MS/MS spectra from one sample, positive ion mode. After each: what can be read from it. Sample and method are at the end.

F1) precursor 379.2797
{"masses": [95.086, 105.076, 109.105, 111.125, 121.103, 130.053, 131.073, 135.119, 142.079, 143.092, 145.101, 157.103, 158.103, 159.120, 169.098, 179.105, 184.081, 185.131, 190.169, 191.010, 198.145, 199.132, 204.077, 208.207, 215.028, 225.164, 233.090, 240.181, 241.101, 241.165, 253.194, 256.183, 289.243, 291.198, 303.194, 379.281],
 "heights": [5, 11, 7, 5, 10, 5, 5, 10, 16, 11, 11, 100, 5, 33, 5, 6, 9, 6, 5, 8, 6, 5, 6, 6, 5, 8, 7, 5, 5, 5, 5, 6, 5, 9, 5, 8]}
By mass alone: 157.103 C12H13+, 121.103 C9H13+, 95.086 C7H11+. Retention time: 441 s.

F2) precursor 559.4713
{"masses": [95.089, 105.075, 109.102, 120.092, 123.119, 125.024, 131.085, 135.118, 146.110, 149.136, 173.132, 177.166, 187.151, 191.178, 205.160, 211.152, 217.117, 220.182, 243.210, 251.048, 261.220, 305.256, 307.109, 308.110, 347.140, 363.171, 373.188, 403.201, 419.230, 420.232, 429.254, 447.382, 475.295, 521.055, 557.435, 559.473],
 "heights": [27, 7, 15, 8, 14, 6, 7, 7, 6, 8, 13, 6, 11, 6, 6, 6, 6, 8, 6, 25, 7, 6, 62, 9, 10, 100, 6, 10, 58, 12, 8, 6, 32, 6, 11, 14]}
By mass alone: 135.118 C10H15+, 125.024 C6H5O3+, 109.102 C8H13+. Retention time: 531 s.

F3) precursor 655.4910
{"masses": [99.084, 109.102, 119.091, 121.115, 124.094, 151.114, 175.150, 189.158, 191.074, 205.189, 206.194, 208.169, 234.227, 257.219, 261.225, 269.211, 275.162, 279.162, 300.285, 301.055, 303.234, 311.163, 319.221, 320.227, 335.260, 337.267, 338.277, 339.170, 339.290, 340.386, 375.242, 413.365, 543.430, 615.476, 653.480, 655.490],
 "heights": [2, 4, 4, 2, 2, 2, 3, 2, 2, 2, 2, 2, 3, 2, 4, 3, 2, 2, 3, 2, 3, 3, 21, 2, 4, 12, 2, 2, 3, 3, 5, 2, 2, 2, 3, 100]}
By mass alone: 109.102 C8H13+. Retention time: 538 s.

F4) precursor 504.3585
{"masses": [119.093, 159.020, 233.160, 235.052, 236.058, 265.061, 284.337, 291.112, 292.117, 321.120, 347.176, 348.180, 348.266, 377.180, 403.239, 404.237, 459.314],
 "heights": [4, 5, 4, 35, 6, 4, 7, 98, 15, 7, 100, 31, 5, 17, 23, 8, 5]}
Best ion formula, uncertain: C30H51NO3P+. This scan alone may not settle the call. Retention time: 511 s.

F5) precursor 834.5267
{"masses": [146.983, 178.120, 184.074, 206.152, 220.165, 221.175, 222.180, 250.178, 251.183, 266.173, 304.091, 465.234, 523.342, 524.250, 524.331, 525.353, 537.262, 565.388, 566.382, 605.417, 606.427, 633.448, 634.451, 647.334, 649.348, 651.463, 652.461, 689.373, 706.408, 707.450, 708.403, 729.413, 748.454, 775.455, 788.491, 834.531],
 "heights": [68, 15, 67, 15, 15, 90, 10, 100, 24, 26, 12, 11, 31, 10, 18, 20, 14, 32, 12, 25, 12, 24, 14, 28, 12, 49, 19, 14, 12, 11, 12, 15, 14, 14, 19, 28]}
Best ion formula, uncertain: C44H78NNaO10P+. This spectrum alone may not be enough to confirm it. Confidence 0.50. Retention time: 462 s.
Peak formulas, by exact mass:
m/z 146.983 C2H5NaO4P+
m/z 206.152 C11H21NNaO+
m/z 221.175 C11H25O4+
m/z 250.178 C13H25NNaO2+
m/z 266.173 C13H25NNaO3+
m/z 524.331 C30H48NNaO3P+
m/z 647.334 C33H53NaO9P+
m/z 649.348 C33H55NaO9P+
m/z 706.408 C36H62NNaO9P+
m/z 708.403 C36H62NaO10P+•
m/z 775.455 C41H69NaO10P+ (loss of C3H9N)
m/z 788.491 C42H72NNaO9P+ (loss of C2H6O)
m/z 834.531 C44H78NNaO10P+ (precursor)

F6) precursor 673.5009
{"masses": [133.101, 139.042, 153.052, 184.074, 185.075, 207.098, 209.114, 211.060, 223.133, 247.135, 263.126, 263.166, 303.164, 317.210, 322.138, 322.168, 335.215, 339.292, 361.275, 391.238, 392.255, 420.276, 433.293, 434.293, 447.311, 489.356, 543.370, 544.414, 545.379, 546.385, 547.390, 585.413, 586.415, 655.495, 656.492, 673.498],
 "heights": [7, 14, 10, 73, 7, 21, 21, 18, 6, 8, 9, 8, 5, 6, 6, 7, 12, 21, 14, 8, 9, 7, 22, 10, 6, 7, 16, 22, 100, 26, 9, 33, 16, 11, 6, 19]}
Mass differences fit H2O to 655.495. By mass alone: 133.101 C10H13+. Retention time: 552 s.

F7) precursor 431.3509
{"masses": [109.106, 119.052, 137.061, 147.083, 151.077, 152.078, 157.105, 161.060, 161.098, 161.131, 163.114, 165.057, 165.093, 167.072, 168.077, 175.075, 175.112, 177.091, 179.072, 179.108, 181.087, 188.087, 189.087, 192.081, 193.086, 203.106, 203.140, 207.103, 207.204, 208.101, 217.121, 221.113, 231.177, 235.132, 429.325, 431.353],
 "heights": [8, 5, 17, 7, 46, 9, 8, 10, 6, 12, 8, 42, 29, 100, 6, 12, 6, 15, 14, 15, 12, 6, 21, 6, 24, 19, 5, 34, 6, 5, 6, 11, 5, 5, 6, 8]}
Likely formula C28H46O3 ([M+H]+, ion C28H47O3+). Confidence 0.70. Retention time: 551 s.
Peak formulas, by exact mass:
m/z 137.061 C8H9O2+
m/z 161.060 C10H9O2+
m/z 165.093 C10H13O2+
m/z 167.072 C9H11O3+
m/z 175.075 C11H11O2+
m/z 175.112 C12H15O+
m/z 177.091 C11H13O2+
m/z 179.072 C10H11O3+
m/z 179.108 C11H15O2+
m/z 181.087 C10H13O3+
m/z 193.086 C11H13O3+
m/z 207.103 C12H15O3+
m/z 231.177 C16H23O+
m/z 431.353 C28H47O3+ (precursor)
Possible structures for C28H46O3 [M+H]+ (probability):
0.11 CC1=C(C)C2=C(CCC(C)(CCCC(C)CCCC(C)CCCC(C)C)O2)C(=O)C1=O
0.06 CC(=CCC1=C(O)C(C)=C(C)C(=O)C1=O)CCCC(C)CCCC(C)CCCC(C)C
0.05 Cc1c(O)cc2c(c1C)OC(C)(CCCC(C)CCCC(C)CCCC(C)C)CC2=O
0.03 Cc1c(O)cc2c(c1C=O)OC(C)(CCCC(C)CCCC(C)CCCC(C)C)CC2
0.75 none of these

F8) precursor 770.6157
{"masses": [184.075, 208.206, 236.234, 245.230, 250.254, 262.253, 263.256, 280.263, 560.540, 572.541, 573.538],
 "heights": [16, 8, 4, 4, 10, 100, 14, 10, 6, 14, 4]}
Likely formula C44H83NO9 ([M+H]+, ion C44H84NO9+). Likely class: Sphingolipids. Confidence 0.90. Retention time: 573 s.
Peak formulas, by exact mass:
m/z 184.075 C9H12O4+•
m/z 208.206 C14H26N+
m/z 250.254 C17H32N+
m/z 262.253 C18H32N+
m/z 280.263 C18H34NO+
m/z 560.540 C37H70NO2+
m/z 572.541 C38H70NO2+

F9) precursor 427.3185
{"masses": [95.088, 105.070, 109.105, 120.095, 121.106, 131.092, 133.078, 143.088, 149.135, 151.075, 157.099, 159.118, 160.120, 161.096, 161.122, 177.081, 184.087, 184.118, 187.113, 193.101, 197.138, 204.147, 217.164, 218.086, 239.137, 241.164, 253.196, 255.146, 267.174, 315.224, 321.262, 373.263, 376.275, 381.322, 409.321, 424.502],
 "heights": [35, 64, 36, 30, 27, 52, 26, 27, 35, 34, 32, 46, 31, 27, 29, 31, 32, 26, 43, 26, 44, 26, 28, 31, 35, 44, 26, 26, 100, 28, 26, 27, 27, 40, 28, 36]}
Best ion formula, uncertain: C28H43O3+. Some main peaks are unassigned, so the spectrum may be mixed. Retention time: 402 s.

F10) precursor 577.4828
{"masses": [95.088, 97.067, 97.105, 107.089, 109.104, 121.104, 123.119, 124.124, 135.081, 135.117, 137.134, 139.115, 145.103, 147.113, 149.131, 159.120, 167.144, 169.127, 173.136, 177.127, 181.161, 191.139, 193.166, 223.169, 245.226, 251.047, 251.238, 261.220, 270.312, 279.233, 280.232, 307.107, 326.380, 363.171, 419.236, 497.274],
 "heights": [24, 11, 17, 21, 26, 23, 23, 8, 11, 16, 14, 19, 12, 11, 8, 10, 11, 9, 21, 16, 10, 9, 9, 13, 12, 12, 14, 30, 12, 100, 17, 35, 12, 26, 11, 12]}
By mass alone: 147.113 C6H15N2O2+, 145.103 C11H13+, 137.134 C10H17+, 135.117 C10H15+. Retention time: 531 s.

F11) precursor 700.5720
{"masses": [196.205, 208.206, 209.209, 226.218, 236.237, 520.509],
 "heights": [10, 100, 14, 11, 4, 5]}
Probably HexCer 34:1;O2, C40H77NO8, as [M+H]+. Confidence 0.84. Retention time: 542 s.
Peak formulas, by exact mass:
m/z 208.206 C14H26N+
m/z 226.218 C14H28NO+
m/z 520.509 C34H66NO2+

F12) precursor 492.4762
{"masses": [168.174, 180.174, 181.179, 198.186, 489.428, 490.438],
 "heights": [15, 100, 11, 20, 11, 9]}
Candidate ion formulas, none certain: C32H62NO2+ (score 0.64, explains 44%). Under C32H62NO2+: assigned ions: 198.186 C12H24NO+, 180.174 C12H22N+. Retention time: 560 s.

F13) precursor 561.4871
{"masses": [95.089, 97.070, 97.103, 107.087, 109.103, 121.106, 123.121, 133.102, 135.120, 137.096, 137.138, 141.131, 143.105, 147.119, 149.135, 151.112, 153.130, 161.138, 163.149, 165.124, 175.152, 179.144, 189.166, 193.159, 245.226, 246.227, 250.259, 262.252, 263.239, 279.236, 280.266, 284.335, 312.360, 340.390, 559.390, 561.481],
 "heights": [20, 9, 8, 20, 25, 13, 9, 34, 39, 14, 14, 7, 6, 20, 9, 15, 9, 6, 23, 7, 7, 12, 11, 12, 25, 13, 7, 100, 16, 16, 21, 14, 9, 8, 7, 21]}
The ion is C36H65O4+. Some main peaks are unassigned, so the spectrum may be mixed. Retention time: 548 s.

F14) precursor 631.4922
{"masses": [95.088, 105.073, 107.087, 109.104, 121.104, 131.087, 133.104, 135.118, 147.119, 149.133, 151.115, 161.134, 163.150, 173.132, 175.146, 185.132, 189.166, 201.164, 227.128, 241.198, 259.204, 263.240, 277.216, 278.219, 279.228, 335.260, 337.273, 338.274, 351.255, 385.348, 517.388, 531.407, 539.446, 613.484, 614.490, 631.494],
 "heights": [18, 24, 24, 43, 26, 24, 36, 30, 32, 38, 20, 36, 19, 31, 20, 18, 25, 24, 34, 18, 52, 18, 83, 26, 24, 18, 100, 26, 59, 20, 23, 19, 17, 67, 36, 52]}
Best ion formula, uncertain: C39H67O6+. This spectrum alone may not be enough to confirm it. Confidence 0.59. Retention time: 533 s.
Peak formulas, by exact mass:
m/z 107.087 C8H11+
m/z 131.087 C10H11+
m/z 135.118 C10H15+
m/z 149.133 C11H17+
m/z 161.134 C12H17+
m/z 201.164 C15H21+
m/z 227.128 C12H19O4+
m/z 241.198 C18H25+
m/z 335.260 C21H35O3+
m/z 337.273 C21H37O3+
m/z 351.255 C21H35O4+
m/z 385.348 C27H45O+
m/z 531.407 C33H55O5+
m/z 539.446 C36H59O3+ (loss of C3H8O3)
m/z 613.484 C39H65O5+ (loss of H2O)
m/z 614.490 C39H66O5+•
m/z 631.494 C39H67O6+ (precursor)

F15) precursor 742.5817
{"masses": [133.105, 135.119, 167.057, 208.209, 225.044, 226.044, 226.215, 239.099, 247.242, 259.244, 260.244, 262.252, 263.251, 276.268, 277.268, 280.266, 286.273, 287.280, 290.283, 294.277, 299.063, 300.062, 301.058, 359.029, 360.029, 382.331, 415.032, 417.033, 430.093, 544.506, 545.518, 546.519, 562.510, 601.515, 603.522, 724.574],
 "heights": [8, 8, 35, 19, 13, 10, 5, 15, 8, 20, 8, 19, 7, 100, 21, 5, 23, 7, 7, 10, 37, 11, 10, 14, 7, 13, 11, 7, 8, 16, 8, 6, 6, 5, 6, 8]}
The ion is C42H80NO9+. This scan alone may not settle the call. Retention time: 541 s.

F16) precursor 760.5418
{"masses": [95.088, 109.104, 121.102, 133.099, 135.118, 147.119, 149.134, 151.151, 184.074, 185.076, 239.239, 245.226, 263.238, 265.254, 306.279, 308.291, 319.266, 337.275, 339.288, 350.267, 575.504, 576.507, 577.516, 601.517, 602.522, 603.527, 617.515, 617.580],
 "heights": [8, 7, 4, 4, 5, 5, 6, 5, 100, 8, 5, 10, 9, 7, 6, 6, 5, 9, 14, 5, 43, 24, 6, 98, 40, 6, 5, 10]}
Best ion formula, uncertain: C41H79NO9P+. Likely class: Glycerophospholipids. Confidence 0.71. Retention time: 517 s.
Peak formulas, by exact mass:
m/z 121.102 C9H13+
m/z 135.118 C10H15+
m/z 147.119 C11H15+
m/z 149.134 C11H17+
m/z 184.074 C5H15NO4P+
m/z 239.239 C16H31O+
m/z 245.226 C18H29+
m/z 263.238 C18H31O+
m/z 265.254 C18H33O+
m/z 306.279 C20H36NO+
m/z 319.266 C21H35O2+
m/z 337.275 C21H37O3+
m/z 575.504 C37H67O4+
m/z 617.515 C39H69O5+

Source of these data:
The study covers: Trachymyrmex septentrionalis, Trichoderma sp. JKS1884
MS platform: maXis
Extract: dichloromethane:methanol 2:1
Material: fungus garden
Time: day 4
Treatment: PBS control
Dataset: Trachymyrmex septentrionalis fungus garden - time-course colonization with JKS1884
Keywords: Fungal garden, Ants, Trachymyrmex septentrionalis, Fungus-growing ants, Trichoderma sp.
